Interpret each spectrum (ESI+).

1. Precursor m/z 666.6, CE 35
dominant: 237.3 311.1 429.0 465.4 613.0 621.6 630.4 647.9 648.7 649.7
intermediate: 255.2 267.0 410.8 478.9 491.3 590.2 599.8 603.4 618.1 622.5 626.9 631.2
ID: Tentative composition C41H80NO5+. This spectrum alone may not be enough to confirm it. Retention time: 95.6 min.

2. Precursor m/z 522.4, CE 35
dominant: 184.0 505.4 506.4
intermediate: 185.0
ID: Tentative composition C26H53NO7P+. This spectrum alone may not be enough to confirm it. Retention time: 93.3 min.

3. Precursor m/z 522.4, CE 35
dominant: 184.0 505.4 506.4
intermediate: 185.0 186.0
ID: Tentative composition C26H53NO7P+. This spectrum alone may not be enough to confirm it. Retention time: 93.9 min.

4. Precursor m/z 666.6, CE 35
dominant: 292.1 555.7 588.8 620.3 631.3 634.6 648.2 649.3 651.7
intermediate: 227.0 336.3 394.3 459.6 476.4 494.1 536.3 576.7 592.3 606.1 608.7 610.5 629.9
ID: Tentative composition C41H80NO5+. This spectrum alone may not be enough to confirm it. Retention time: 95.7 min.

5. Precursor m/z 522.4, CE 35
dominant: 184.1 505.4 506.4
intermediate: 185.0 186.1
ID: Tentative composition C26H53NO7P+. This spectrum alone may not be enough to confirm it. Retention time: 95.0 min.

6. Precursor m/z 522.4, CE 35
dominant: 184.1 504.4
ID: Tentative composition C26H53NO7P+. This spectrum alone may not be enough to confirm it. Retention time: 92.4 min.

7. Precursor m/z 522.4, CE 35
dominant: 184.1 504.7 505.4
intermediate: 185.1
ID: Tentative composition C26H53NO7P+. This spectrum alone may not be enough to confirm it. Retention time: 96.5 min.

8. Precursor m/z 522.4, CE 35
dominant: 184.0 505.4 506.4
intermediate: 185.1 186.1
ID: Tentative composition C26H53NO7P+. This spectrum alone may not be enough to confirm it. Retention time: 94.5 min.

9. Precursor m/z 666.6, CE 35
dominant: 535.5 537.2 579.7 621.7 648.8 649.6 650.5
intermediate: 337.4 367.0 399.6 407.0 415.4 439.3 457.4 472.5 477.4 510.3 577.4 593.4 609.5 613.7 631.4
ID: Tentative composition C41H80NO5+. This spectrum alone may not be enough to confirm it. Retention time: 95.9 min.

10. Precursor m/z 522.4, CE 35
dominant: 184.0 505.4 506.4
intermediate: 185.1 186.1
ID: Tentative composition C26H53NO7P+. This spectrum alone may not be enough to confirm it. Retention time: 94.8 min.

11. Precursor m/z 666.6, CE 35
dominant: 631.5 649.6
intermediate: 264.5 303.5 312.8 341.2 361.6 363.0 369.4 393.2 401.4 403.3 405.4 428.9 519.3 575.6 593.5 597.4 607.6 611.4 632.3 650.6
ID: Tentative composition C41H80NO5+. This spectrum alone may not be enough to confirm it. Retention time: 95.2 min.

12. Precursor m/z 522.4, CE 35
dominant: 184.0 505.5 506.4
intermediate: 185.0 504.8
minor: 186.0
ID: Tentative composition C26H53NO7P+. This spectrum alone may not be enough to confirm it. Retention time: 93.4 min.

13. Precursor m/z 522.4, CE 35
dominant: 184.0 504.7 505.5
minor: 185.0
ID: Tentative composition C26H53NO7P+. This spectrum alone may not be enough to confirm it. Retention time: 96.0 min.

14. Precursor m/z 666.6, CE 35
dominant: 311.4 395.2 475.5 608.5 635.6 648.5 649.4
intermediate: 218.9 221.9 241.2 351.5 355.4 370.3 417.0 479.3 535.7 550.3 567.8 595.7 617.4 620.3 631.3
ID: Tentative composition C41H80NO5+. This spectrum alone may not be enough to confirm it. Retention time: 92.7 min.

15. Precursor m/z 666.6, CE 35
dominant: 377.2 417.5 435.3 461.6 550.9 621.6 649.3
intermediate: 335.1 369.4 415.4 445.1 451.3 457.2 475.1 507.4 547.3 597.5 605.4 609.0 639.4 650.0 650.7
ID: Tentative composition C41H80NO5+. This spectrum alone may not be enough to confirm it. Retention time: 96.4 min.

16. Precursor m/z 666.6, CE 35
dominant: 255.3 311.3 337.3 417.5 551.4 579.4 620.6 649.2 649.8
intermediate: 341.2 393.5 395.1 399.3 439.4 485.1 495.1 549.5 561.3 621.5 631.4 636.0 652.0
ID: Tentative composition C41H80NO5+. This spectrum alone may not be enough to confirm it. Retention time: 96.8 min.

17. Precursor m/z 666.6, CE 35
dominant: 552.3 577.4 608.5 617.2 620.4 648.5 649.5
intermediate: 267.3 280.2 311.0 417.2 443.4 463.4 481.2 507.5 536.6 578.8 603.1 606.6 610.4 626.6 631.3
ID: Tentative composition C41H80NO5+. This spectrum alone may not be enough to confirm it. Retention time: 96.5 min.

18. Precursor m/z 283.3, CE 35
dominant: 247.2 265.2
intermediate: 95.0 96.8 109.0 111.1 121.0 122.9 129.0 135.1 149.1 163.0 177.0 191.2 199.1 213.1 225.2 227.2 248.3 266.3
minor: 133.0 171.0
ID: Tentative composition C18H35O2+. This spectrum alone may not be enough to confirm it. Retention time: 95.1 min.

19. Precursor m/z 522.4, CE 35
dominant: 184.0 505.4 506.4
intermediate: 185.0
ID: Tentative composition C26H53NO7P+. This spectrum alone may not be enough to confirm it. Retention time: 94.4 min.

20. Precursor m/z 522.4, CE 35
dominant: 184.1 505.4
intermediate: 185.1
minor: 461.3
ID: Tentative composition C26H53NO7P+. This spectrum alone may not be enough to confirm it. Retention time: 92.5 min.

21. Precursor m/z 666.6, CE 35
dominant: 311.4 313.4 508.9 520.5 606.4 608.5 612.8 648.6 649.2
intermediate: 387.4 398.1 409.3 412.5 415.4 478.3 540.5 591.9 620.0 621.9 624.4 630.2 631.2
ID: Tentative composition C41H80NO5+. This spectrum alone may not be enough to confirm it. Retention time: 95.3 min.

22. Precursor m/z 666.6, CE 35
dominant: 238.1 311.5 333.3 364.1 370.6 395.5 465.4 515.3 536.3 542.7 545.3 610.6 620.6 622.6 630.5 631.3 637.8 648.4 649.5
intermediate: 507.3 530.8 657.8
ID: Tentative composition C41H80NO5+. This spectrum alone may not be enough to confirm it. Retention time: 96.9 min.

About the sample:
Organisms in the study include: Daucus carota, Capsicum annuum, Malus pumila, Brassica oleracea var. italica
Mass spectrometer: LTQ-FT (Thermo Fisher Scientific)
This injection: isolate: KDRI2022_SE62_KP010; organism: Citrus unshiu; tissue: peeled fruit
Project: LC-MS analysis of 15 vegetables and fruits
